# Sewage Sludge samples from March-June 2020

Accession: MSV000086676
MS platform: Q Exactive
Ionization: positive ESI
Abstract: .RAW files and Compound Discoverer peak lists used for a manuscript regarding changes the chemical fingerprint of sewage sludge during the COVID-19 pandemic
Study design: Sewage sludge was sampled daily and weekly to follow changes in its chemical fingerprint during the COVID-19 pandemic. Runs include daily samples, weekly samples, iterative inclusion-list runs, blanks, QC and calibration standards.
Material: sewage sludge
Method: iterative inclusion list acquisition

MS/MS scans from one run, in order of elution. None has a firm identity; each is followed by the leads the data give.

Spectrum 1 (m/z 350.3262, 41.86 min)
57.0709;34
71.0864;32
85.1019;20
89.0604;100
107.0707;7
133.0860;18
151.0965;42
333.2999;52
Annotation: Tentatively 2-[2-(2-tridecoxyethoxy)ethoxy]ethanol, CCCCCCCCCCCCCOCCOCCOCCO or a related isomer (C19H40O4, [M+NH4]+). Likely class: Organooxygen compounds. (p = 0.58).
Candidates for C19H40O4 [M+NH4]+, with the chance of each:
  2-[2-(2-tridecoxyethoxy)ethoxy]ethanol, CCCCCCCCCCCCCOCCOCCOCCO 58%
  2-[2-[2-(11-methyldodecoxy)ethoxy]ethoxy]ethanol, CC(C)CCCCCCCCCCOCCOCCOCCO 7%
  none of these 35%

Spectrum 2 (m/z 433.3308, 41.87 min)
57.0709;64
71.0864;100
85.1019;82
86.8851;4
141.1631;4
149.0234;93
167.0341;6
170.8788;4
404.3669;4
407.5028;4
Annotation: Ion C27H45O4+, likely [M+H]+ of C27H44O4; structure open. Likely class: Benzene and substituted derivatives. (p = 0.91).
Candidates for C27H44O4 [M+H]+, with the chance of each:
  CC(C)CCCCCCCOC(=O)c1ccccc1C(=O)OCCCCCCC(C)C 14%
  2-O-decyl 1-O-nonyl benzene-1,2-dicarboxylate, CCCCCCCCCCOC(=O)c1ccccc1C(=O)OCCCCCCCCC 9%
  none of these 77%

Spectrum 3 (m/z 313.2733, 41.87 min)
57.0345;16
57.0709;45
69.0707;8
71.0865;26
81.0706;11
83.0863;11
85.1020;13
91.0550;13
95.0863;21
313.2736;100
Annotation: Probably MG 16:0, C19H38O4, as [M+H-H2O]+. (p = 0.82)

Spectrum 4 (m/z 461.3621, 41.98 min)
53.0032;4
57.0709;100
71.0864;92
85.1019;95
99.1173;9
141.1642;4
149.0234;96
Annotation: Tentatively CC(C)CCCCCCCCOC(=O)c1ccccc1C(=O)OCCCCCCCC(C)C or a related isomer (C29H48O4, [M+H]+). Likely class: Benzene and substituted derivatives. (p = 0.51).
Candidates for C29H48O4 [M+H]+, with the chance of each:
  CC(C)CCCCCCCCOC(=O)c1ccccc1C(=O)OCCCCCCCC(C)C 16%
  1-O-decyl 2-O-undecyl benzene-1,2-dicarboxylate, CCCCCCCCCCCOC(=O)c1ccccc1C(=O)OCCCCCCCCCC 8%
  CC(C)CCCCCCCCCCOC(=O)c1ccccc1C(=O)OCCCCCC(C)C 5%
  1-O-decyl 2-O-(9-methyldecyl) benzene-1,2-dicarboxylate, CCCCCCCCCCOC(=O)c1ccccc1C(=O)OCCCCCCCCC(C)C 4%
  2-O-(8-methylnonyl) 1-O-undecyl benzene-1,2-dicarboxylate, CCCCCCCCCCCOC(=O)c1ccccc1C(=O)OCCCCCCCC(C)C 3%
  none of these 64%

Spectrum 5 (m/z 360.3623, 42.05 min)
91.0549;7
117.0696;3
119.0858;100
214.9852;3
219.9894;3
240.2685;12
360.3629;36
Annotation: Tentatively (4-ethylphenyl)methyl-dimethyl-tetradecylazanium, CCCCCCCCCCCCCC[N+](C)(C)Cc1ccc(CC)cc1 or a related isomer (C25H46N, [M]+). Likely class: Benzene and substituted derivatives. (p = 0.61).
Candidates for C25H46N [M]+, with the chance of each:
  (4-ethylphenyl)methyl-dimethyl-tetradecylazanium, CCCCCCCCCCCCCC[N+](C)(C)Cc1ccc(CC)cc1 61%
  none of these 39%

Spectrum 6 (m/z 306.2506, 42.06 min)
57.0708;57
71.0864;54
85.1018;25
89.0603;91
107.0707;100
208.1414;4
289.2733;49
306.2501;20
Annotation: Small ions: 89.0603 C4H9O2+, 85.1018 C6H13+, 71.0864 C5H11+. Possible markers: 89.0603 (polyethylene glycol unit).

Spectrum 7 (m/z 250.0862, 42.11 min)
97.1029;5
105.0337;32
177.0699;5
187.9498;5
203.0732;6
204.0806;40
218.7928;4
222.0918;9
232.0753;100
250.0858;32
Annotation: Losses from the precursor: CH2O2 to 204.0806. Tentative composition C16H12NO2+. The call may need more than this one scan.

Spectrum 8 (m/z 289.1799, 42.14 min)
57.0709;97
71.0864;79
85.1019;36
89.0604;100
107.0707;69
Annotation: Tentative composition C18H25O3+. (p = 0.79)

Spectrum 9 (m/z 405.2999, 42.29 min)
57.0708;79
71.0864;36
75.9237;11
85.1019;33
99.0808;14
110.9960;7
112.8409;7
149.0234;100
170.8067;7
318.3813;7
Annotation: Ion C25H41O4+, likely [M+H]+ of C25H40O4; structure open. Likely class: Benzene and substituted derivatives. (p = 0.95).
Candidates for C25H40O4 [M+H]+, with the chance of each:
  1-O-heptyl 2-O-(8-methylnonyl) benzene-1,2-dicarboxylate, CCCCCCCOC(=O)c1ccccc1C(=O)OCCCCCCCC(C)C 20%
  CC(C)CCCCCCCOC(=O)c1ccccc1C(=O)OCCCCC(C)C (in silico) 10%
  CC(C)CCCCCCOC(=O)c1ccccc1C(=O)OCCCCCC(C)C 5%
  CCCCCCCCCCOC(=O)c1ccccc1C(=O)OC(C(C)C)C(C)C 4%
  none of these 61%

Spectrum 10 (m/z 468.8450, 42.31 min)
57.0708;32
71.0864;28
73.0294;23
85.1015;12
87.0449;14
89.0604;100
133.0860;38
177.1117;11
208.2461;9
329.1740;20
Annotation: Small ions: 89.0604 C4H9O2+, 87.0449 C4H7O2+, 85.1015 C6H13+, 71.0864 C5H11+. Possible markers: 89.0604 (polyethylene glycol unit).

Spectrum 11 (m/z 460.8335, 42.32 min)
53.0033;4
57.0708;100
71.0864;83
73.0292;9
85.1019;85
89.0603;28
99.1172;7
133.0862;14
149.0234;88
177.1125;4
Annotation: Small ions: 133.0862 C6H13O3+, 99.1172 C7H15+, 89.0603 C4H9O2+, 85.1019 C6H13+, 73.0292 C3H5O2+, 71.0864 C5H11+. Possible markers: 89.0603 (polyethylene glycol unit).

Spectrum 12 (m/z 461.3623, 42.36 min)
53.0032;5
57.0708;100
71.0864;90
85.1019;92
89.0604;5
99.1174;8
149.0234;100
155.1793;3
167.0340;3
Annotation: Tentatively CC(C)CCCCCCCCOC(=O)c1ccccc1C(=O)OCCCCCCCC(C)C or a related isomer (C29H48O4, [M+H]+). Likely class: Benzene and substituted derivatives. (p = 0.51).
Candidates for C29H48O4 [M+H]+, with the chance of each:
  CC(C)CCCCCCCCOC(=O)c1ccccc1C(=O)OCCCCCCCC(C)C 16%
  1-O-decyl 2-O-undecyl benzene-1,2-dicarboxylate, CCCCCCCCCCCOC(=O)c1ccccc1C(=O)OCCCCCCCCCC 8%
  CC(C)CCCCCCCCCCOC(=O)c1ccccc1C(=O)OCCCCCC(C)C 5%
  1-O-decyl 2-O-(9-methyldecyl) benzene-1,2-dicarboxylate, CCCCCCCCCCOC(=O)c1ccccc1C(=O)OCCCCCCCCC(C)C 4%
  2-O-(8-methylnonyl) 1-O-undecyl benzene-1,2-dicarboxylate, CCCCCCCCCCCOC(=O)c1ccccc1C(=O)OCCCCCCCC(C)C 3%
  none of these 64%

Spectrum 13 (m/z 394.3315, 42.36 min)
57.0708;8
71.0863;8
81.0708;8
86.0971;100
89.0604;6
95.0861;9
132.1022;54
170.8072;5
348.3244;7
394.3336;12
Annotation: A weak lead: FA 18:2 amide of leucine, C24H43NO3, [M+H]+. (p = 0.62)

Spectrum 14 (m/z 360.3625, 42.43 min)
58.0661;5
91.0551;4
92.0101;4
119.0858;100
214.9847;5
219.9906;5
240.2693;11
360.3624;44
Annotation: Tentatively (4-ethylphenyl)methyl-dimethyl-tetradecylazanium, CCCCCCCCCCCCCC[N+](C)(C)Cc1ccc(CC)cc1 or a related isomer (C25H46N, [M]+). Likely class: Benzene and substituted derivatives. (p = 0.61).
Candidates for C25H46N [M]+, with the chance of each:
  (4-ethylphenyl)methyl-dimethyl-tetradecylazanium, CCCCCCCCCCCCCC[N+](C)(C)Cc1ccc(CC)cc1 61%
  none of these 39%

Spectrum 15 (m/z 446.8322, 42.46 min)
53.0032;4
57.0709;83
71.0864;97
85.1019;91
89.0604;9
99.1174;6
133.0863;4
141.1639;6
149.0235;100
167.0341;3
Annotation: Small ions: 149.0235 C8H5O3+, 141.1639 C10H21+, 99.1174 C7H15+, 89.0604 C4H9O2+, 85.1019 C6H13+. Possible markers: 149.0235 (phthalate).

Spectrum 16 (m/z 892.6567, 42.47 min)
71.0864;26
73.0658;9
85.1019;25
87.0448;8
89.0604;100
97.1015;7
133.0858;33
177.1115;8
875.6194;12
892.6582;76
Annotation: Ion C44H94NO16+, likely [M+NH4]+ of C44H90O16; structure open. Likely class: Organooxygen compounds. (p = 0.90).
Candidates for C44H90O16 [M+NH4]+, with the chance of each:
  CCCCCCCCCCCCCCOCCOCCOCCOCCOCCOCCOCCOCCOCCOCCOCCOCCOCCOCCOCCO 30%
  none of these 70%

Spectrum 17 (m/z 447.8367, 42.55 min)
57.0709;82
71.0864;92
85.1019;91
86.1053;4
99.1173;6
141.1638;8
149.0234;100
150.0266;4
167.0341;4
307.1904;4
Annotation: Small ions: 99.1173 C7H15+, 85.1019 C6H13+.

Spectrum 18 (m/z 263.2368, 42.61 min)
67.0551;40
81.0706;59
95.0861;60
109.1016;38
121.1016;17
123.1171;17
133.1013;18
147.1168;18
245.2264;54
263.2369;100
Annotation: Losses from the precursor: H2O to 245.2264. Composition C18H31O+; not identified further. Likely class: Fatty Acyls. (p = 1.00)

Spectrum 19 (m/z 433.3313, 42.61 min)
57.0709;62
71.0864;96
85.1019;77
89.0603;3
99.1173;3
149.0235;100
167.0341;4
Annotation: Ion C27H45O4+, likely [M+H]+ of C27H44O4; structure open. Likely class: Benzene and substituted derivatives. (p = 0.92).
Candidates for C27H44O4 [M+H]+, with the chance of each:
  CC(C)CCCCCCCOC(=O)c1ccccc1C(=O)OCCCCCCC(C)C 14%
  2-O-decyl 1-O-nonyl benzene-1,2-dicarboxylate, CCCCCCCCCCOC(=O)c1ccccc1C(=O)OCCCCCCCCC 9%
  none of these 77%

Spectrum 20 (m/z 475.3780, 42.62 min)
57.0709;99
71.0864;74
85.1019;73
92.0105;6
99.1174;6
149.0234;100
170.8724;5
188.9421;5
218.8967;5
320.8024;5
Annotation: Ion C30H51O4+, likely [M+H]+ of C30H50O4; structure open. Likely class: Benzene and substituted derivatives. (p = 0.87).
Candidates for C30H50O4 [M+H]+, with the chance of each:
  bis(9-methyldecyl) benzene-1,2-dicarboxylate, CC(C)CCCCCCCCOC(=O)c1ccccc1C(=O)OCCCCCCCCC(C)C 15%
  Diundecyl phthalate, CCCCCCCCCCCOC(=O)c1ccccc1C(=O)OCCCCCCCCCCC 7%
  bis(3,7,7-trimethyloctyl) benzene-1,2-dicarboxylate, CC(CCCC(C)(C)C)CCOC(=O)c1ccccc1C(=O)OCCC(C)CCCC(C)(C)C 5%
  none of these 73%

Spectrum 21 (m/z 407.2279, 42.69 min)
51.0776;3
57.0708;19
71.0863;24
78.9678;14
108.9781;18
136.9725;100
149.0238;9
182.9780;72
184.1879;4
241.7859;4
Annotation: Ion C20H39O4S2+, likely [M+H]+ of C20H38O4S2; structure open. (p = 0.89).
Candidates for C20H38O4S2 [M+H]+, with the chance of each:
  CCCCC(CC)COC(=O)CSSCC(=O)OCC(CC)CCCC 40%
  CC(C)CCCCCOC(=O)CSSCC(=O)OCCCCCC(C)C 6%
  octyl 2-[(2-octoxy-2-oxoethyl)disulfanyl]acetate, CCCCCCCCOC(=O)CSSCC(=O)OCCCCCCCC 4%
  none of these 50%

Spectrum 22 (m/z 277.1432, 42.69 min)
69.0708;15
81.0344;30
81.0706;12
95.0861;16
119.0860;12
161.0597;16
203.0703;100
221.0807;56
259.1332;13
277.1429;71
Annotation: Losses from the precursor: H2O to 259.1332, C4H8 to 221.0807. Small ions: 119.0860 C9H11+, 95.0861 C7H11+, 81.0706 C6H9+.

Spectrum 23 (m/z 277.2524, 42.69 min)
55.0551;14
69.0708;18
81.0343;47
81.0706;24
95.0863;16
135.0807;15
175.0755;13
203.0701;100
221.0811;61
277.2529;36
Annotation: Tentative composition C19H33O+. The call may need more than this one scan.

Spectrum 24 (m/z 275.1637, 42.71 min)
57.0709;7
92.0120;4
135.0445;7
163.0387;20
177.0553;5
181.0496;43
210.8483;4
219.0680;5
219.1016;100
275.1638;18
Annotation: Losses from the precursor: C4H8 to 219.1016. Tentative composition C17H23O3+. (p = 0.80).
Candidates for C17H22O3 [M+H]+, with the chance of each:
  Nervogenic acid, CC(C)=CCc1cc(C(=O)O)cc(CC=C(C)C)c1O 11%
  none of these 89%

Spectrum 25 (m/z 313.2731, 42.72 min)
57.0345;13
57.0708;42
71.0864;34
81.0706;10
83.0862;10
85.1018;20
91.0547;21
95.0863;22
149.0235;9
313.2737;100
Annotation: Probably MG 16:0, C19H38O4, as [M+H-H2O]+. (p = 0.80)

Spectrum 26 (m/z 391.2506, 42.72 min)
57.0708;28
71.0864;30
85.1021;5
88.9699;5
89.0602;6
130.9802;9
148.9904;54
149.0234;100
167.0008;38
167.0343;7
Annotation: Small ions: 89.0602 C4H9O2+, 85.1021 C6H13+, 71.0864 C5H11+.

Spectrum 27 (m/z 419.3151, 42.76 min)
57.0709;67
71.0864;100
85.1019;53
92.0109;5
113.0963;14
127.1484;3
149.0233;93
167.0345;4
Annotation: Small ions: 113.0963 C7H13O+, 85.1019 C6H13+.

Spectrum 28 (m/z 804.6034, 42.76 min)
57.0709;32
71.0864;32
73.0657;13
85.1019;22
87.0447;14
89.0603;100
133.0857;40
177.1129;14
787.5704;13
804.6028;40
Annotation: Tentatively CCCCCCCCCCCCCCOCCOCCOCCOCCOCCOCCOCCOCCOCCOCCOCCOCCOCCO or a related isomer (C40H82O14, [M+NH4]+). Likely class: Organooxygen compounds. (p = 0.51).
Candidates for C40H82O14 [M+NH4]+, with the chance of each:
  CCCCCCCCCCCCCCOCCOCCOCCOCCOCCOCCOCCOCCOCCOCCOCCOCCOCCO 51%
  none of these 49%

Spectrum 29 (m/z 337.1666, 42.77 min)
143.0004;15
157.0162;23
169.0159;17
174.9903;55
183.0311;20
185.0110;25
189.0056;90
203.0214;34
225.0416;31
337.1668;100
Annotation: Likely metal adduct ion. (p = 0.88)

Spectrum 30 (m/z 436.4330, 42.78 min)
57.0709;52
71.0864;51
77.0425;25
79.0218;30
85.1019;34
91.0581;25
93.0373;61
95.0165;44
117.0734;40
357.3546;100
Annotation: Small ions: 85.1019 C6H13+.
